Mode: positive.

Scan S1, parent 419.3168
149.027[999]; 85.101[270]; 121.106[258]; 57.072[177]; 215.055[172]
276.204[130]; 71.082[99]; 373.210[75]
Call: Ion formula probably C26H43O4+. A better scan would help confirm this. Eluted at 1320 s.

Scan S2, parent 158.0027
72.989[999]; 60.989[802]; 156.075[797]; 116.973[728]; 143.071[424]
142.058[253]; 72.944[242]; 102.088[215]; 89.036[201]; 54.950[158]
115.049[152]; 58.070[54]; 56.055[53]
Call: Reads as inorganic or metal-containing ion. A better scan would help confirm this. (p = 0.76). Eluted at 1319 s.

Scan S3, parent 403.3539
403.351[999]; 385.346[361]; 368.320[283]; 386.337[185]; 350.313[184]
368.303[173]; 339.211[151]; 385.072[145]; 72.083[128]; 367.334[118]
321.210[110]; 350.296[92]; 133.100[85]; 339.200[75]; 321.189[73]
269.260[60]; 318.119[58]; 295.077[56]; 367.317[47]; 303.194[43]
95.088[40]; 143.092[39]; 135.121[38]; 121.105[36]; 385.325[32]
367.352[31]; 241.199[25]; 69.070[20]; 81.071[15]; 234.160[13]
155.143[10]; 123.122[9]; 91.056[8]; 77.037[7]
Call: Neutral losses: H2O to 385.346, H2O + NH3 to 368.320, 2 H2O to 367.334. Small ions: 69.070 C5H9+. Eluted at 1309 s.

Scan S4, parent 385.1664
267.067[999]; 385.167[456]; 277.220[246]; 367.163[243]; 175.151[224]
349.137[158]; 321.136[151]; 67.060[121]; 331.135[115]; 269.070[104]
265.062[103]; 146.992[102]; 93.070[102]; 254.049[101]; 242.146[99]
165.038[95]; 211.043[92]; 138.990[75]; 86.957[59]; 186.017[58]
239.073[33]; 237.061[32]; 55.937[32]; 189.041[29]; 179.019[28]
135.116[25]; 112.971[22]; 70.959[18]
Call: Neutral losses: 3 H2O to 331.135. Small ions: 93.070 C7H9+. Eluted at 1318 s.

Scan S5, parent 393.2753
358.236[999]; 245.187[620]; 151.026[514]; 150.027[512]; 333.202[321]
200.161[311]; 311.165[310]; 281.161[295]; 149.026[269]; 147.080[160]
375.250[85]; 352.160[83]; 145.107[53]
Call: Tentative formulas, best first: C22H37N2O4+, score 0.20. Eluted at 1325 s.

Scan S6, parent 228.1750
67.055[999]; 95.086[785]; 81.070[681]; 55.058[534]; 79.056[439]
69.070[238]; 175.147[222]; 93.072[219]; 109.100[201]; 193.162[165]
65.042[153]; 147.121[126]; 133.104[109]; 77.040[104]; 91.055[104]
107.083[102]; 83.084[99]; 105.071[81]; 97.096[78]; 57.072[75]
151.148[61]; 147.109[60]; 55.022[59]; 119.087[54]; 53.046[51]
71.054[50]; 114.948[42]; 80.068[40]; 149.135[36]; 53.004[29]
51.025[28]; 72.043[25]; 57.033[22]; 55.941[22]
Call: Tentative formulas, best first: C16H22N+, score 0.78. Under C16H22N+: fragment formulas: 151.148 C11H19+, 119.087 C9H11+, 105.071 C8H9+, 95.086 C7H11+, 91.055 C7H7+, 81.070 C6H9+, 77.040 C6H5+, 69.070 C5H9+, 67.055 C5H7+. Eluted at 1309 s.

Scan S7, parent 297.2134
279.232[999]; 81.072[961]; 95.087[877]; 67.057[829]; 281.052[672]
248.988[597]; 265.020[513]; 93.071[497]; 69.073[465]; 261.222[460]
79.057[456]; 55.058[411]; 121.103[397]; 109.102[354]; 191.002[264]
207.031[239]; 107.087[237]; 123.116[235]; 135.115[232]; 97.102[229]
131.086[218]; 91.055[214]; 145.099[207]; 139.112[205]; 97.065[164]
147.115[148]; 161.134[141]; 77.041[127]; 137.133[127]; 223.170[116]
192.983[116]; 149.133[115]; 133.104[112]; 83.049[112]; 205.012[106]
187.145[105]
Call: Small ions: 97.102 C7H13+, 95.087 C7H11+, 93.071 C7H9+, 91.055 C7H7+. Often a marker: 91.055 (benzyl or tropylium); isomers are possible. Eluted at 1315 s.

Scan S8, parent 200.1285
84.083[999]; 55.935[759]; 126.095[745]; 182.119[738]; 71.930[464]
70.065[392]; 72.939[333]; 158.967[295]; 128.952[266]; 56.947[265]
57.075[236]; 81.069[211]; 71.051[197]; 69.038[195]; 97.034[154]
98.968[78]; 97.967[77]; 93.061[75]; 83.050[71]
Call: Neutral losses: H2O to 182.119. Small ions: 70.065 C4H8N+. Often a marker: 70.065 (proline immonium); isomers are possible. Eluted at 1317 s.

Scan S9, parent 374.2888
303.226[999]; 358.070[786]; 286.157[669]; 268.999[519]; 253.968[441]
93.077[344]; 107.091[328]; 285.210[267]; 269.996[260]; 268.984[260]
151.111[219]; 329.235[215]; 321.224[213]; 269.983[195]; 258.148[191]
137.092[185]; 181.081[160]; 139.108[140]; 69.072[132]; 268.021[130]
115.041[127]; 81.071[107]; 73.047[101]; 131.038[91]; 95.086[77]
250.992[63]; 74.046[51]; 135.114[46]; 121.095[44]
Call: Ion formula probably C20H40NO5+. This ion alone may not settle the call. Much of the strong signal is not assigned to this ion. Eluted at 1309 s.

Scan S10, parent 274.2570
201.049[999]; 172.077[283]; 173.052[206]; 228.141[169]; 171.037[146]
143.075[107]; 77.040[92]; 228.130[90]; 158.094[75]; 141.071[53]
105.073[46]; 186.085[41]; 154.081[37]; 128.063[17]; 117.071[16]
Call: Not annotated. Eluted at 1310 s.

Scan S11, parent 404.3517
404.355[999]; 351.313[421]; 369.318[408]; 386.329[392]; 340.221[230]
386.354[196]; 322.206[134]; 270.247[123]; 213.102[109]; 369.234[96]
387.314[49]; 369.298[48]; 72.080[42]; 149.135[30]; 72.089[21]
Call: Ion formula probably C26H46NO2+. Eluted at 1308 s.

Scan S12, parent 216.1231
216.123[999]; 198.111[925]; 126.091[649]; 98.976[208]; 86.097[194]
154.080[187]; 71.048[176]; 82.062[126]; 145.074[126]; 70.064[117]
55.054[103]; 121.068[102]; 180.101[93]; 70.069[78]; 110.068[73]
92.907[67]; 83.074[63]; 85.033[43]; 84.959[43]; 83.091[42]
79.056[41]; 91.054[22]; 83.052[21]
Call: Ion formula C10H18NO4+; adduct and structure open. Eluted at 1319 s.

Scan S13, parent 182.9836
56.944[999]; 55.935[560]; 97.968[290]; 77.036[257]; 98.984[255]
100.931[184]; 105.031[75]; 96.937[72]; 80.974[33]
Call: Reads as inorganic or metal-containing ion. (p = 0.80). Eluted at 1313 s.

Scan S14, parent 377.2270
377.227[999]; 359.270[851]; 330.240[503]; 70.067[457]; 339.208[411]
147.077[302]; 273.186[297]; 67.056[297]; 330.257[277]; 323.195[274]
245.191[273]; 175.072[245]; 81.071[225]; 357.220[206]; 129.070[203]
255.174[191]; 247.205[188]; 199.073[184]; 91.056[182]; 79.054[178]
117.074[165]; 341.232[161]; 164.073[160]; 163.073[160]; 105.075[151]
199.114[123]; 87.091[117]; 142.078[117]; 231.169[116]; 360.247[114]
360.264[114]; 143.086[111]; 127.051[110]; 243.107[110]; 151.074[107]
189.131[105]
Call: Neutral losses: 3 H2O to 323.195, C6H10O4 to 231.169. Small ions: 143.086 C11H11+, 129.070 C10H9+, 87.091 C4H11N2+, 81.071 C6H9+, 79.054 C6H7+. Eluted at 1317 s.

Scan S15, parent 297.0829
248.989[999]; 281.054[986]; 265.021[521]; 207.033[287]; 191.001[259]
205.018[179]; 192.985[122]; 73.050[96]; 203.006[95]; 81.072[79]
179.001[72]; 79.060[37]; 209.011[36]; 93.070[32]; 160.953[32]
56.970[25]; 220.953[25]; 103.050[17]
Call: Reads as siloxane background ion. (p = 0.95). Eluted at 1320 s.

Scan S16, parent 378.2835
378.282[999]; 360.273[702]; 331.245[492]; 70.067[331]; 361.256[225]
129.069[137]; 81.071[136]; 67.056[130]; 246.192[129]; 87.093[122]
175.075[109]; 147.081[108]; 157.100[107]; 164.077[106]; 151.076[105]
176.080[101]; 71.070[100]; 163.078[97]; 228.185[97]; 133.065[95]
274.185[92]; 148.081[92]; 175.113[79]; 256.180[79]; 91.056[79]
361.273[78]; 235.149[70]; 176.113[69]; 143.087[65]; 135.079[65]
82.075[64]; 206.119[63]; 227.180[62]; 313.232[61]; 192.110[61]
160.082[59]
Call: Ion formula C22H37N2O3+; adduct and structure open. What was isolated is the M+1 isotope of that ion. Eluted at 1311 s.

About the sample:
Source given for the study: vinegar
MS platform: Agilent 5977B,  TripleTOF5600
Material: commercial vinegar
Data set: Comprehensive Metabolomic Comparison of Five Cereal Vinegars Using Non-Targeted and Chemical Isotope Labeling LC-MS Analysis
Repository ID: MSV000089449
